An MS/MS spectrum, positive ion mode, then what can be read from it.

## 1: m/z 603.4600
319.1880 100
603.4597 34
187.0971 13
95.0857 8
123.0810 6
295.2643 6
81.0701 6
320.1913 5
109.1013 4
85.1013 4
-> Ion formula probably C35H64NaO6+. (p = 0.61). tR 408 s.
Peaks:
81.0701 = C6H9+
95.0857 = C7H11+
109.1013 = C8H13+
187.0971 = C9H15O4+
295.2643 = C19H35O2+
319.1880 = C17H28NaO4+
603.4597 = precursor

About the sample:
Source: Homo sapiens
Mass spectrometer: Q Exactive
Run details: extract: ethanol-water (9:1); material: oral cavity; clinical group: healthy; method: C18 positive ESI, Q Exactive
Project: Amerindians UrbanizationGradient
